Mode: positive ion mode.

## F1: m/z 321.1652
mz[138.0547] = 100 [C7H8NO2+]
mz[276.1070] = 54 [C11H18NO7+ (loss of C2H7N)]
mz[60.0558] = 40
mz[186.0761] = 36 [C8H12NO4+]
mz[168.0651] = 24 [C8H10NO3+]
mz[144.0654] = 23 [C6H10NO3+]
mz[236.1388] = 22
mz[84.0807] = 19 [C5H10N+]
mz[126.0548] = 17 [C6H8NO2+]
mz[70.0651] = 14 [C4H8N+]
mz[126.0918] = 11 [C7H12NO+]
mz[98.0600] = 10 [C5H8NO+]
mz[113.0707] = 10 [C5H9N2O+]
mz[96.0442] = 10 [C5H6NO+]
mz[84.0444] = 8 [C4H6NO+]
mz[164.0697] = 7 [C9H10NO2+]
mz[189.1037] = 7
mz[61.0107] = 7
mz[193.0978] = 6 [C10H13N2O2+]
mz[212.1225] = 6
mz[82.0647] = 6 [C5H8N+]
mz[109.0286] = 6 [C6H5O2+]
Call: Ion C13H25N2O7+, likely [M+H]+ of C13H24N2O7; structure open. RT = 87 s

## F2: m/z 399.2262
mz[168.1018] = 100 [C9H14NO2+]
mz[108.0807] = 87 [C7H10N+]
mz[107.0491] = 82 [C7H7O+]
mz[274.1435] = 66 [C16H20NO3+]
mz[293.1854] = 51 [C16H25N2O3+]
mz[399.2262] = 38 [precursor]
mz[150.0913] = 34 [C9H12NO+]
mz[214.1226] = 26 [C14H16NO+]
mz[55.0545] = 19 [C4H7+]
mz[83.0855] = 19 [C6H11+]
mz[275.1760] = 16 [C16H23N2O2+]
mz[126.0911] = 14 [C7H12NO+]
mz[79.0541] = 13 [C6H7+]
mz[81.0698] = 12 [C6H9+]
mz[95.0854] = 10 [C7H11+]
mz[67.0542] = 9 [C5H7+]
mz[93.0697] = 9 [C7H9+]
mz[381.3105] = 9
mz[70.0651] = 9 [C4H8N+]
mz[166.0860] = 8 [C9H12NO2+]
mz[256.1328] = 8 [C16H18NO2+]
mz[69.0698] = 8 [C5H9+]
Call: Ion C23H31N2O4+, likely [M+H]+ of C23H30N2O4; structure open. RT = 326 s

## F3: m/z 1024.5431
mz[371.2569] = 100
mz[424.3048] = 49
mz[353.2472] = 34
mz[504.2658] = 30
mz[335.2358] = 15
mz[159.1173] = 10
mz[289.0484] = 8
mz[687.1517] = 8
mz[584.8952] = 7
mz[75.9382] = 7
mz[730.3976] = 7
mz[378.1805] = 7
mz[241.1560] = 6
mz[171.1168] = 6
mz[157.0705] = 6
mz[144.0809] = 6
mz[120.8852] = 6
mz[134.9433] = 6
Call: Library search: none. No confident formula. Small ions: 171.1168 C13H15+, 159.1173 C12H15+, 144.0809 C10H10N+. RT = 319 s

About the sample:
Species: Mus musculus
MS platform: Q Exactive
Material: feces
Genotype: heterozygous Baat knockout
Extract: 70% methanol
Dataset: BAAT knockout mouse metabolome
Repository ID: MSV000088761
